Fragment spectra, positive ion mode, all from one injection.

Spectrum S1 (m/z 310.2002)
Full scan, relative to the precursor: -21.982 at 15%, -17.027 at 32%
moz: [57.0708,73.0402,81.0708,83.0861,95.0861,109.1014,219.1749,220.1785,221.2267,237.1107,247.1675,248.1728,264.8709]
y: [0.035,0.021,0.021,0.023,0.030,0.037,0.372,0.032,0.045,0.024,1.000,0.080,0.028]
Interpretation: Ion C17H28NO4+, likely [M+NH4]+ of C17H24O4; structure open. RT = 948 s Collision energy 30.

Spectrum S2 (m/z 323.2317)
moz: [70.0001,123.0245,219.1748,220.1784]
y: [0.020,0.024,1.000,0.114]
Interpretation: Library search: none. Tentative formulas, best first: C18H31N2O3+ (score 0.68, explains 83%). Top candidate: [M+H]+ of C18H30N2O3. RT = 950 s Collision energy 30.

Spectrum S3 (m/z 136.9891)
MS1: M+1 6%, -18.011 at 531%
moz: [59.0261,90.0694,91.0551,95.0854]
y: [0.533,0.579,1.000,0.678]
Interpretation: Likely inorganic or metal-containing ion. This scan alone may not settle the call. Confidence 0.78. RT = 948 s Collision energy 30.

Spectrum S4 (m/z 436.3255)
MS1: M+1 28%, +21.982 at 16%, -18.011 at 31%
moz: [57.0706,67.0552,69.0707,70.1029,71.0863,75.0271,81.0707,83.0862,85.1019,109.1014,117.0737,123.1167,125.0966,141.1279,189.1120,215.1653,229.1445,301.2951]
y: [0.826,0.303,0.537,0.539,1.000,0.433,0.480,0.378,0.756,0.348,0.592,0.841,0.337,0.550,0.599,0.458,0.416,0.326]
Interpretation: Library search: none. Tentative formulas, best first: C22H46NO7+ (score 0.78, explains 73%). Assuming C22H46NO7+: main product ions: 229.1445 C12H21O4+, 215.1653 C12H23O3+, 189.1120 C9H17O4+, 141.1279 C9H17O+, 125.0966 C8H13O+, 123.1167 C9H15+, 109.1014 C8H13+, 85.1019 C6H13+, 83.0862 C6H11+, 81.0707 C6H9+, 71.0863 C5H11+, 69.0707 C5H9+, 67.0552 C5H7+, 57.0706 C4H9+. RT = 950 s Collision energy 30.

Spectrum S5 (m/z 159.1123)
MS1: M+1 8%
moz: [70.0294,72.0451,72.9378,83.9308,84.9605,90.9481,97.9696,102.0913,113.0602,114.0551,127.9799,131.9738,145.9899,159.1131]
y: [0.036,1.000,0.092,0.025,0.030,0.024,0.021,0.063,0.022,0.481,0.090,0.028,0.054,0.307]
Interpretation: Tentatively N,N-dimethylmorpholine-4-carboxamide, CN(C)C(=O)N1CCOCC1 (C7H14N2O2, [M+H]+). Confidence 0.55. RT = 947 s Collision energy 30.
Structure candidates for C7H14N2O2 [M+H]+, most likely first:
55% N,N-dimethylmorpholine-4-carboxamide, CN(C)C(=O)N1CCOCC1
45% not listed
Assigned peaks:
159.1131 precursor
114.0551 C5H8NO2+ loss of C2H7N
102.0913 C5H12NO+ loss of C2H3NO
72.0451 C3H6NO+ loss of C4H9NO

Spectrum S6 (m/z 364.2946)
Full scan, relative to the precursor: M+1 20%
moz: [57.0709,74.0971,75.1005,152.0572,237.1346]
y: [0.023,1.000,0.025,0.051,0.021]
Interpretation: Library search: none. Tentative formulas, best first: C21H38N3O2+ (score 0.53, explains 64%). Top candidate: [M+H]+ of C21H37N3O2. Small ions: 74.0971 C4H12N+. RT = 950 s Collision energy 30.

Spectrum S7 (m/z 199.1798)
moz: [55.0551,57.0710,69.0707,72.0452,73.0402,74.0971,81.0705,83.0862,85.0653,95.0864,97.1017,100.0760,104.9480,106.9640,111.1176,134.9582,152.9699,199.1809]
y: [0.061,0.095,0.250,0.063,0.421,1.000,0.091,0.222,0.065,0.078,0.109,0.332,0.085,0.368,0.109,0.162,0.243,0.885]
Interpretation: Ion C11H23N2O+, likely [M+H]+ of C11H22N2O; structure open. Confidence 0.89. RT = 951 s Collision energy 30.
Structure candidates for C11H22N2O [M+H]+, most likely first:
10% 3-cyclohexyl-1,1-diethylurea, CCN(CC)C(=O)NC1CCCCC1
90% not listed
Assigned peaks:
199.1809 precursor
111.1176 C8H15+ loss of C3H8N2O
100.0760 C5H10NO+ loss of C6H13N
97.1017 C7H13+
95.0864 C7H11+
85.0653 C5H9O+
83.0862 C6H11+
81.0705 C6H9+
74.0971 C4H12N+
73.0402 C2H5N2O+
72.0452 C3H6NO+
69.0707 C5H9+
57.0710 C4H9+
55.0551 C4H7+

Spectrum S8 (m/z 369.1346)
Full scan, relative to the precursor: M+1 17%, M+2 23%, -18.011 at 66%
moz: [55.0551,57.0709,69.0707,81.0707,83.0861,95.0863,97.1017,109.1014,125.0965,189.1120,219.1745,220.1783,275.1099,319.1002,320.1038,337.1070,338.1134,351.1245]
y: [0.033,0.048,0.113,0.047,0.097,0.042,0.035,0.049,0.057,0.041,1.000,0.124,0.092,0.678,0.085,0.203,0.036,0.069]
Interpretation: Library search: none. Tentative formulas, best first: C18H25O6S+ (score 0.09, explains 69%). Small ions: 125.0965 C8H13O+, 83.0861 C6H11+, 69.0707 C5H9+. RT = 951 s Collision energy 30.

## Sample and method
Organism: Homo sapiens
Acquired on: Agilent 6545 QTOF
This injection: genotype: KDM2B knockdown (shKDM2B); strain: MDA-MB-231; material: breast cancer cells; extract: 80% methanol; chromatography: Reversed phase; Agilent InfityLab Poroshell 120 SB-C18 (100 x 2.1mm, 2.7um)
Study: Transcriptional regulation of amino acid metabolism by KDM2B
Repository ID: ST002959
